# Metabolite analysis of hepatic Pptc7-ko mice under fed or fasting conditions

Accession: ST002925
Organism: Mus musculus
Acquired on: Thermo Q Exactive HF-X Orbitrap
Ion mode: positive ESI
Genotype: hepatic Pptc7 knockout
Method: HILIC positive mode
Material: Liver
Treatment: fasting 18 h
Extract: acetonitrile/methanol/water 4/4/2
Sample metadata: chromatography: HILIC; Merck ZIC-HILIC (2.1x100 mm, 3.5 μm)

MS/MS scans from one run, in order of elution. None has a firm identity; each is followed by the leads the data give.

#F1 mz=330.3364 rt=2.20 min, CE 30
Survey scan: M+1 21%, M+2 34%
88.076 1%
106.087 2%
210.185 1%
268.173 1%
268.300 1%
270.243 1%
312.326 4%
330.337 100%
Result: The ion is C20H44NO2+.

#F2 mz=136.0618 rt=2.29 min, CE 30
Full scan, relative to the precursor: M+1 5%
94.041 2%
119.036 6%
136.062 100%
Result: The ion is C5H6N5+. Estimated probability 1.00.
Fragment ions: 94.041 = C4H4N3+; 119.036 = C5H3N4+; 136.062 = C5H6N5+ (precursor)

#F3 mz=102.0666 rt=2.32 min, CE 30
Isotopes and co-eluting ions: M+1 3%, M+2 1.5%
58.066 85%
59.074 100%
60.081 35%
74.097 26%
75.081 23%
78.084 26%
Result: No confident formula. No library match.

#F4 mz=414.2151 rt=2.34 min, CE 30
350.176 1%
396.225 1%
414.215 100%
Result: Likely CC(C)(C)C(=O)Nc1cc(NC(=O)C(C)(C)C)cc(NC(=O)C(C)(C)C)c1 (C21H33N3O3, [M+K]+). This ion alone may not settle the call. Estimated probability 0.71.
Fragment ions: 350.176 = C20H27KN2O+•; 414.215 = C21H33KN3O3+ (precursor)

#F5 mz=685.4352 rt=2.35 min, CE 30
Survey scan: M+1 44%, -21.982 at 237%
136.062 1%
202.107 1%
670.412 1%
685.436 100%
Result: The ion is C42H63NaO4P+. This ion alone may not settle the call.

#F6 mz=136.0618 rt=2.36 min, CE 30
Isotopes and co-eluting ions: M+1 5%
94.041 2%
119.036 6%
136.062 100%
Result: The ion is C5H6N5+. Estimated probability 1.00.
Fragment ions: 94.041 = C4H4N3+; 119.036 = C5H3N4+; 136.062 = C5H6N5+ (precursor)

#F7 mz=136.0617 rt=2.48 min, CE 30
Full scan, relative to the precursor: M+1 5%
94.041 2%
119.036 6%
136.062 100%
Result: The ion is C5H6N5+. Estimated probability 1.00.
Fragment ions: 94.041 = C4H4N3+; 119.036 = C5H3N4+; 136.062 = C5H6N5+ (precursor)

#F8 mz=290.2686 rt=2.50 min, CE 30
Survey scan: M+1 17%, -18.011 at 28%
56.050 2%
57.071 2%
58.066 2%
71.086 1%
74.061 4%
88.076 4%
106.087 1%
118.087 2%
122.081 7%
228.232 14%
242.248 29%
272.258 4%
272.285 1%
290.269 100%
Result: [M+H]+ of C16H35NO3; a weak lead is N,N-bis(2-hydroxyethyl)dodecan-1-amine oxide, CCCCCCCCCCCC[N+]([O-])(CCO)CCO or something close to it. Class: Organonitrogen compounds. Estimated probability 0.51.
Fragment ions: 56.050 = C3H6N+; 57.071 = C4H9+; 58.066 = C3H8N+; 74.061 = C3H8NO+; 88.076 = C4H10NO+; 118.087 = C5H12NO2+; 122.081 = C4H12NO3+; 228.232 = C14H30NO+; 242.248 = C15H32NO+; 272.258 = C16H34NO2+; 290.269 = C16H36NO3+ (precursor)
Ranked candidates for C16H35NO3 [M+H]+: 30% N,N-bis(2-hydroxyethyl)dodecan-1-amine oxide, CCCCCCCCCCCC[N+]([O-])(CCO)CCO; 70% not listed

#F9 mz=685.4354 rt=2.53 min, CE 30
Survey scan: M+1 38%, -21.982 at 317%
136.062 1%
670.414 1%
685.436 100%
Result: The ion is C42H63NaO4P+. This ion alone may not settle the call.

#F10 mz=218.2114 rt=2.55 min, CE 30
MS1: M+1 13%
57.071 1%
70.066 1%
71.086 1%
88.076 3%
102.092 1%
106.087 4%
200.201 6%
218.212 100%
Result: [M+H]+ of C12H27NO2; best candidate, uncertain: 2-[2-hydroxyethyl(octyl)amino]ethanol, CCCCCCCCN(CCO)CCO. Class: Organonitrogen compounds. Estimated probability 0.59.
Fragment ions: 57.071 = C4H9+; 70.066 = C4H8N+; 71.086 = C5H11+; 88.076 = C4H10NO+; 102.092 = C5H12NO+; 106.087 = C4H12NO2+; 200.201 = C12H26NO+; 218.212 = C12H28NO2+ (precursor)
Ranked candidates: 59% 2-[2-hydroxyethyl(octyl)amino]ethanol, CCCCCCCCN(CCO)CCO as [M+H]+; 7% Dodecanoic acid, CCCCCCCCCCCC(=O)O as [M+NH4]+; 34% not listed

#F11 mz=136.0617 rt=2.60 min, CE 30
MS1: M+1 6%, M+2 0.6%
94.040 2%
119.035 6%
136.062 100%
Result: The ion is C5H6N5+. Estimated probability 1.00.
Fragment ions: 94.040 = C4H4N3+; 119.035 = C5H3N4+; 136.062 = C5H6N5+ (precursor)

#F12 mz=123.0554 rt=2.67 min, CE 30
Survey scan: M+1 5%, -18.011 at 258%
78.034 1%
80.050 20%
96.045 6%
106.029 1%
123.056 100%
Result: [M+H]+ of C6H6N2O; probably Nicotinamide, NC(=O)c1cccnc1 or a near isomer. Class: Pyridines and derivatives. Estimated probability 0.73.
Fragment ions: 78.034 = C5H4N+; 80.050 = C5H6N+; 96.045 = C5H6NO+; 106.029 = C6H4NO+; 123.056 = C6H7N2O+ (precursor)
Ranked candidates for C6H6N2O [M+H]+: 45% Nicotinamide, NC(=O)c1cccnc1; 55% not listed

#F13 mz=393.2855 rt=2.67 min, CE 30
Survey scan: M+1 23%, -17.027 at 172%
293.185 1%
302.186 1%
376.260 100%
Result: Best ion formula, uncertain: C21H37N4O3+. Estimated probability 0.68.
Fragment ions: 376.260 = C21H34N3O3+
Ranked candidates for C21H33N3O3 [M+NH4]+: 50% CC(C)(C)C(=O)Nc1cc(NC(=O)C(C)(C)C)cc(NC(=O)C(C)(C)C)c1; 50% not listed

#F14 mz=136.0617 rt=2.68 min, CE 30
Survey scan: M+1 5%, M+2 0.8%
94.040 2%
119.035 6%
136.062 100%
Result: The ion is C5H6N5+. Estimated probability 1.00.
Fragment ions: 94.040 = C4H4N3+; 119.035 = C5H3N4+; 136.062 = C5H6N5+ (precursor)

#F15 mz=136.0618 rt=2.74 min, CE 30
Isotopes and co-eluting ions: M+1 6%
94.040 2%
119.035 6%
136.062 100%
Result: The ion is C5H6N5+. Estimated probability 1.00.
Fragment ions: 94.040 = C4H4N3+; 119.035 = C5H3N4+; 136.062 = C5H6N5+ (precursor)

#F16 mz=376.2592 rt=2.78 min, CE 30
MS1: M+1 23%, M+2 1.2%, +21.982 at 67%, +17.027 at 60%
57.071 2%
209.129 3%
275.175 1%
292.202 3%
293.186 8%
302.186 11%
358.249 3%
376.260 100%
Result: Likely CC(C)(C)C(=O)Nc1cc(NC(=O)C(C)(C)C)cc(NC(=O)C(C)(C)C)c1 (C21H33N3O3, [M+H]+). Class: Benzene and substituted derivatives. Estimated probability 0.76.
Fragment ions: 57.071 = C4H9+ (piece *C(C)(C)C); 209.129 = C11H17N2O2+; 275.175 = C16H23N2O2+ (piece *c1cc(NC(=O)C(C)(C)C)cc(NC(=O)C(C)(C)C)c1); 292.202 = C16H26N3O2+ (piece *Nc1cc(NC(=O)C(C)(C)C)cc(NC(=O)C(C)(C)C)c1); 293.186 = C16H25N2O3+; 302.186 = C17H24N3O2+; 358.249 = C21H32N3O2+; 376.260 = C21H34N3O3+ (precursor)
Ranked candidates for C21H33N3O3 [M+H]+: 76% CC(C)(C)C(=O)Nc1cc(NC(=O)C(C)(C)C)cc(NC(=O)C(C)(C)C)c1; 24% not listed

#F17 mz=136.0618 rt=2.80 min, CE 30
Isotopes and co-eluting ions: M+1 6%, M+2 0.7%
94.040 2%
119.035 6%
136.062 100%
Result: The ion is C5H6N5+. Estimated probability 1.00.
Fragment ions: 94.040 = C4H4N3+; 119.035 = C5H3N4+; 136.062 = C5H6N5+ (precursor)

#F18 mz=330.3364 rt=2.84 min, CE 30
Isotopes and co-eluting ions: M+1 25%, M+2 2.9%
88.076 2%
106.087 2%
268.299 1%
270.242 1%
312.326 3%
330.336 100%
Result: The ion is C20H44NO2+.

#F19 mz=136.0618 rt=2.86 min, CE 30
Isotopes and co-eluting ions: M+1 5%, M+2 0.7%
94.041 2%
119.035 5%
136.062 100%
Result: The ion is C5H6N5+. Estimated probability 1.00.
Fragment ions: 94.041 = C4H4N3+; 119.035 = C5H3N4+; 136.062 = C5H6N5+ (precursor)

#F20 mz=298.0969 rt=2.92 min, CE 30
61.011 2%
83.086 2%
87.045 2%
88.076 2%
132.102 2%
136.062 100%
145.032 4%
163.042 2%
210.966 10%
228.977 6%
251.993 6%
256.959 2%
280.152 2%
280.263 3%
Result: [M+H]+ of C11H15N5O3S; best candidate, uncertain: 5'-methylthioadenosine, CSCC1OC(n2cnc3c(N)ncnc32)C(O)C1O. Class: 5'-deoxyribonucleosides. Estimated probability 0.56. The spectrum may be mixed.
Fragment ions: 136.062 = C5H6N5+
Ranked candidates for C11H15N5O3S [M+H]+: 56% 5'-methylthioadenosine, CSCC1OC(n2cnc3c(N)ncnc32)C(O)C1O; 44% not listed

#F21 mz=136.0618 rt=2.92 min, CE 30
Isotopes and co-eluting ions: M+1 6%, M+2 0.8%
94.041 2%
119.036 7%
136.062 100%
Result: The ion is C5H6N5+. Estimated probability 1.00.
Fragment ions: 94.041 = C4H4N3+; 119.036 = C5H3N4+; 136.062 = C5H6N5+ (precursor)

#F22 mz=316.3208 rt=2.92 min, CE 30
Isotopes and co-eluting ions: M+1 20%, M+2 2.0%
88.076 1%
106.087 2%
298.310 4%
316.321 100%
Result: The ion is C19H42NO2+. Estimated probability 1.00.
Fragment ions: 88.076 = C4H10NO+; 106.087 = C4H12NO2+; 298.310 = C19H40NO+; 316.321 = C19H42NO2+ (precursor)
Ranked candidates: 30% FA 19:0, CCCCCCCCCCCCCCCCCCC(=O)O as [M+NH4]+; 9% Methyl stearate, CCCCCCCCCCCCCCCCCC(=O)OC as [M+NH4]+; 7% 2-[2-hydroxyethyl(pentadecyl)amino]ethanol, CCCCCCCCCCCCCCCN(CCO)CCO as [M+H]+; 54% not listed

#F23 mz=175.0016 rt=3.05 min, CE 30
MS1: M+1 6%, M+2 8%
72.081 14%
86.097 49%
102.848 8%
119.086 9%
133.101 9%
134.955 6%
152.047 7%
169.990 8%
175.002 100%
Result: Best ion formula, uncertain: C5H4KN4O+. This ion alone may not settle the call.

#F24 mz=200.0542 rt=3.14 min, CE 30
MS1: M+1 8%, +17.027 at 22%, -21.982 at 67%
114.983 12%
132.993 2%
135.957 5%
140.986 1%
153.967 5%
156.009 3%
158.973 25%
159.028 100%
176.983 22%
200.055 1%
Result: No confident formula. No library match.

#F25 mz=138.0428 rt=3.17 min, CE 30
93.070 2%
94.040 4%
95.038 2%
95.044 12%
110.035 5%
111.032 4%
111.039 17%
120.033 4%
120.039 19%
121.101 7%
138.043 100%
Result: Low-mass fragments fit 110.035 C4H4N3O+, 94.040 C4H4N3+. No confident formula. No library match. The spectrum may be mixed.

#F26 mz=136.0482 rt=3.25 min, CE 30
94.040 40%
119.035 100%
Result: The ion is C4H7N3NaO+. This ion alone may not settle the call. The spectrum may be mixed.

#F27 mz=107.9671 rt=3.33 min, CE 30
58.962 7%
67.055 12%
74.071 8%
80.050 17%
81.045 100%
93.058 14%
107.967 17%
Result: No confident formula. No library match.

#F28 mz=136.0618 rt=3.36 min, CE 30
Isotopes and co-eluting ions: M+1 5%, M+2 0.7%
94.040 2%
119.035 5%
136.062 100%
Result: The ion is C5H6N5+. Estimated probability 1.00.
Fragment ions: 94.040 = C4H4N3+; 119.035 = C5H3N4+; 136.062 = C5H6N5+ (precursor)

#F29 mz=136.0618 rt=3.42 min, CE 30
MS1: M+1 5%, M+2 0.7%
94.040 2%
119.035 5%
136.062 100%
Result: The ion is C5H6N5+. Estimated probability 1.00.
Fragment ions: 94.040 = C4H4N3+; 119.035 = C5H3N4+; 136.062 = C5H6N5+ (precursor)
